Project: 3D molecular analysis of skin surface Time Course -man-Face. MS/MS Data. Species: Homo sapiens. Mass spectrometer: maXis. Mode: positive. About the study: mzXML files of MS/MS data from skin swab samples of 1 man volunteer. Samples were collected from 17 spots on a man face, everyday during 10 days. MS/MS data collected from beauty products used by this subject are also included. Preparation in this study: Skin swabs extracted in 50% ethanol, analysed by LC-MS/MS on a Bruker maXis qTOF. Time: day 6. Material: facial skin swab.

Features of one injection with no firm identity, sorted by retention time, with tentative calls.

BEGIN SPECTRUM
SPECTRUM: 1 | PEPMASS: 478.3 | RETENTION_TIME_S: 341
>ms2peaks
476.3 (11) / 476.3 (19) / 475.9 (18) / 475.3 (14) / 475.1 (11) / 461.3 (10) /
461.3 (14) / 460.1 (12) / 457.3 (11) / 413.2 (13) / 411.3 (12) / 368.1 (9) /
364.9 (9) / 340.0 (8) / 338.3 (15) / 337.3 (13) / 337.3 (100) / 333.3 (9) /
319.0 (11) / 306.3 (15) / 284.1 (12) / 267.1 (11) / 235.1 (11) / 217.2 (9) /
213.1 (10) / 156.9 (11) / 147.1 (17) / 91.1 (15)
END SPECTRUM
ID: Tentatively the lipid LPE 18:2 (C23H44NO7P, [M+H]+).

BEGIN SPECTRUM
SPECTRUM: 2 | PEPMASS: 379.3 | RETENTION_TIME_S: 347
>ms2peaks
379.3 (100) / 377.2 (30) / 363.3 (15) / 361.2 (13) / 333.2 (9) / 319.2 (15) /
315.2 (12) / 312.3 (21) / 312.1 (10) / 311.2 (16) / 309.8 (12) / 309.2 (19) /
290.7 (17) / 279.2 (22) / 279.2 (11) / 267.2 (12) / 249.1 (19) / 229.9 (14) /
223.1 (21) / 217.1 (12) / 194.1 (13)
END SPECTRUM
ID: Ion formula probably C19H36N2NaO4+. Another ion of the same compound would help confirm this.

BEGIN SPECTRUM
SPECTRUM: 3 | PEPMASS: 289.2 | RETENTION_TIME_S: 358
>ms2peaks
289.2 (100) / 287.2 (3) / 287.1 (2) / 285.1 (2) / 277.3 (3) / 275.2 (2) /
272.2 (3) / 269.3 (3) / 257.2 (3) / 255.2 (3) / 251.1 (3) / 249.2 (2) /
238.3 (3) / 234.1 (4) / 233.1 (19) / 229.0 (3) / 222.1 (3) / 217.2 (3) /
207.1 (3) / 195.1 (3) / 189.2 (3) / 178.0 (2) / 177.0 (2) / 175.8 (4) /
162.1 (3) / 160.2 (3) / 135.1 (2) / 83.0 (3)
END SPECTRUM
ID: Ion formula probably C12H27NaO4P+. A better scan would help confirm this.

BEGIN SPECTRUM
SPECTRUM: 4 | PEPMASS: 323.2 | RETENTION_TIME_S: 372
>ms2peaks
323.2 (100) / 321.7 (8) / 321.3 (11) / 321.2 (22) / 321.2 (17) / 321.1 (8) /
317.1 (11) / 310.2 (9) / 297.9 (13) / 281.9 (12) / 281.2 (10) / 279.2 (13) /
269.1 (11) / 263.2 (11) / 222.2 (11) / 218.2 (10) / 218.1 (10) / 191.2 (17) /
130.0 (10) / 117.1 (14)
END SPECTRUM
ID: Ion formula probably C17H32NaO4+. Another ion of the same compound would help confirm this.

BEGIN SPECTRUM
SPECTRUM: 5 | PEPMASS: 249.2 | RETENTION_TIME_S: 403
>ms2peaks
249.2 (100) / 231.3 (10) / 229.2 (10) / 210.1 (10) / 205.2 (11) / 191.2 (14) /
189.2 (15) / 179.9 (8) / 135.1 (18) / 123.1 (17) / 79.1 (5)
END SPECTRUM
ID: Composition C14H26NaO2+; not identified further. Another ion of the same compound would help confirm this.

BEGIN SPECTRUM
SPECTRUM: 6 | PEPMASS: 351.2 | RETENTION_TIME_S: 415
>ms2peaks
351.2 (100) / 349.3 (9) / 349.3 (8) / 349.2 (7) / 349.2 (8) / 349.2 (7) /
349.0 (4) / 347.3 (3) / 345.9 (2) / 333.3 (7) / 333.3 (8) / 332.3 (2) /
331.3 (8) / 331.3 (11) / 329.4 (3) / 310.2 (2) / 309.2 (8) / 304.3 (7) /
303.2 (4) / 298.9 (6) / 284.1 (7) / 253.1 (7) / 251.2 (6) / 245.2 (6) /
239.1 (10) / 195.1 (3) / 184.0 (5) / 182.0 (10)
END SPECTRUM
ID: Ion formula probably C19H36NaO4+. Another ion of the same compound would help confirm this.

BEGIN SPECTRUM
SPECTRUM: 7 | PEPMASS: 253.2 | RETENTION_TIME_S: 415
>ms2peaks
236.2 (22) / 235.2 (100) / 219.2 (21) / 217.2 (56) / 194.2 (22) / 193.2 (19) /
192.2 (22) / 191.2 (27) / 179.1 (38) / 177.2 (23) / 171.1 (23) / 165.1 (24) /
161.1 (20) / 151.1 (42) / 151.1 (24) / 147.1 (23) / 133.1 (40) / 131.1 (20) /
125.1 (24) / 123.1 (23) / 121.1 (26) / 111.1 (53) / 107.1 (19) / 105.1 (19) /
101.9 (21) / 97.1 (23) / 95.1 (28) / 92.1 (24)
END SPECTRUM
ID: Ion formula probably C16H29O2+. A better scan would help confirm this.

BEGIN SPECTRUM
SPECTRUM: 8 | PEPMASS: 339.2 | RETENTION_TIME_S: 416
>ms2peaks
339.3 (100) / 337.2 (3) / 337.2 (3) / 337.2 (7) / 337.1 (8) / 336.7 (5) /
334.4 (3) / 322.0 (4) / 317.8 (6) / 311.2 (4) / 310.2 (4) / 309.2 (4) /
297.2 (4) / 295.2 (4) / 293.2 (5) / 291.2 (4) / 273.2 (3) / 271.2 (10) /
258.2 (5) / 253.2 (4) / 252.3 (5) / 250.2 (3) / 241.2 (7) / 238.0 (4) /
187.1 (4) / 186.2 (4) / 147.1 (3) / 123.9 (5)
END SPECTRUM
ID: Ion formula probably C18H36NaO4+. Another ion of the same compound would help confirm this.

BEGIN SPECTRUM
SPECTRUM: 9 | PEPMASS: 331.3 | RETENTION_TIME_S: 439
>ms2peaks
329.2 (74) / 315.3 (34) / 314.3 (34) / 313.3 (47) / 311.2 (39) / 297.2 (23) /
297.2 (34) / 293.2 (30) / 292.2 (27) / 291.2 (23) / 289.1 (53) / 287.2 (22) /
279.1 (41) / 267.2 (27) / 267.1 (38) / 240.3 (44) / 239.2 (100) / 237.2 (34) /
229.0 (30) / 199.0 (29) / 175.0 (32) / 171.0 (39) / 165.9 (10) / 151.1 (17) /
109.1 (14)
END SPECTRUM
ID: Ion formula probably C19H39O4+. A better scan would help confirm this.

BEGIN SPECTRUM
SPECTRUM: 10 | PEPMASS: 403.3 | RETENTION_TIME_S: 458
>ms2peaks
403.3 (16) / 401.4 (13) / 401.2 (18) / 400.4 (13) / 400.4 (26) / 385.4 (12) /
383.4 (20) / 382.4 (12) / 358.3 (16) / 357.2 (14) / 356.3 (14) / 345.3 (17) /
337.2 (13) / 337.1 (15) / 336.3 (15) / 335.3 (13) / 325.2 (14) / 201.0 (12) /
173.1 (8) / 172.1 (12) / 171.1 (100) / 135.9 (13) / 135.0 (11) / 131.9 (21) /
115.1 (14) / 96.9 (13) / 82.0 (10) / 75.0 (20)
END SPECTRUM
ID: Ion formula probably C22H43O6+. A better scan would help confirm this.

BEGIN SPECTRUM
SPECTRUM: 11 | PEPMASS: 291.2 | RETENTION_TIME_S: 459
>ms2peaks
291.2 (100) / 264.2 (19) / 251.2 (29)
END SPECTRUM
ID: Ion formula probably C17H32NaO2+. Another ion of the same compound would help confirm this.

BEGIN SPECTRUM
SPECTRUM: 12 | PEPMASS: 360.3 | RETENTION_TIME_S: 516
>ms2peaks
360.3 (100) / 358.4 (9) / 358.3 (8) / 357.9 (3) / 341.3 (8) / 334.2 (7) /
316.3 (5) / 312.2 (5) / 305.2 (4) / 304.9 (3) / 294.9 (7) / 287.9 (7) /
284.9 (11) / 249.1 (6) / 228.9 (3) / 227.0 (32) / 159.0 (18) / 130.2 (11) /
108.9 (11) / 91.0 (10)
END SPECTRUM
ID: Ion formula probably C22H43NNaO+. Another ion of the same compound would help confirm this.

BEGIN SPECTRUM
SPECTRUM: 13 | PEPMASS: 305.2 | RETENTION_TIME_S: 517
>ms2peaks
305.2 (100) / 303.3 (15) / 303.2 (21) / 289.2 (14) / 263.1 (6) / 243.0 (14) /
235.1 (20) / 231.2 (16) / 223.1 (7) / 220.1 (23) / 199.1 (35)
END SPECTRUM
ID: Ion formula probably C18H34NaO2+. Another ion of the same compound would help confirm this.

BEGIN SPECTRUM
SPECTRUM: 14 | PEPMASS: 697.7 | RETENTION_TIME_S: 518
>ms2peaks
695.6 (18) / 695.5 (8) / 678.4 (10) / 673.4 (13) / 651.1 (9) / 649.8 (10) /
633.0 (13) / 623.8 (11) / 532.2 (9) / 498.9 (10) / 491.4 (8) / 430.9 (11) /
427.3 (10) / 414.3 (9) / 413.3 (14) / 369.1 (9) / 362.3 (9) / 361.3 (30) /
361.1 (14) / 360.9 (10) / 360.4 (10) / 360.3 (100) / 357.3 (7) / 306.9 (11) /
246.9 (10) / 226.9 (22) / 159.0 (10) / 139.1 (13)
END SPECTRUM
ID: Ion formula probably C44H86N2NaO2+. Another ion of the same compound would help confirm this.

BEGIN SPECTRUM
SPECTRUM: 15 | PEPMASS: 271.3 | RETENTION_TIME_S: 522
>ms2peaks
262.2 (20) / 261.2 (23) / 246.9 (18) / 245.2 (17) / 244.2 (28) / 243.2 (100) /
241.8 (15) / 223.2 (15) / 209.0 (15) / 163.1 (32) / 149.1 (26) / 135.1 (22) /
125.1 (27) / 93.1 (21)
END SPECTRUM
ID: [M+H]+ of C17H34O2; a weak lead is Ethyl pentadecanoate, CCCCCCCCCCCCCCC(=O)OCC or something close to it.

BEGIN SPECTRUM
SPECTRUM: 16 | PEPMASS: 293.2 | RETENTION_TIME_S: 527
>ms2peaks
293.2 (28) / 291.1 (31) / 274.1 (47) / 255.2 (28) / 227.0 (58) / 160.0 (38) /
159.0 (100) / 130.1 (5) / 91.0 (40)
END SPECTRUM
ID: Ion formula probably C17H34NaO2+. Another ion of the same compound would help confirm this.

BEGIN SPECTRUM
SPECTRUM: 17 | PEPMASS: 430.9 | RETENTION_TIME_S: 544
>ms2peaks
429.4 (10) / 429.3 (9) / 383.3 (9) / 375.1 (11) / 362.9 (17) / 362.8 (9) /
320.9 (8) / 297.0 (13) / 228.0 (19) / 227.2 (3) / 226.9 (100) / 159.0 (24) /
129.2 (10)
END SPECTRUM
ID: Likely inorganic or metal-containing ion.

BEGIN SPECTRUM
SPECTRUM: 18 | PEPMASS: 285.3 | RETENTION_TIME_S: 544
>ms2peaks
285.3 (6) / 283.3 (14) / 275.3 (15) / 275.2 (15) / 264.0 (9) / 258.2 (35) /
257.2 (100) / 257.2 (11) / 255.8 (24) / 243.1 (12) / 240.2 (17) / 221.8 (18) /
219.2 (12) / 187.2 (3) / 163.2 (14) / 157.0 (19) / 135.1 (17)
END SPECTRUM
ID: [M+H]+ of C18H36O2; a weak lead is ethyl hexadecanoate, CCCCCCCCCCCCCCCC(=O)OCC or something close to it.

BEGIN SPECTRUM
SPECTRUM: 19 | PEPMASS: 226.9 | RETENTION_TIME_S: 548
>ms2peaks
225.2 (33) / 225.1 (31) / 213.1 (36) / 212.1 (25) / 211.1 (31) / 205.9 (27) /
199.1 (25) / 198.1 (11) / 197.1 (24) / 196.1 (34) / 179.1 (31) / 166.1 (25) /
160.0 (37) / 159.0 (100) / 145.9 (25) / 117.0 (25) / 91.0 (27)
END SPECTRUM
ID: Probably not a sample metabolite as such: salt cluster ion, C3HO4F3Na3+. A better scan would help confirm this.
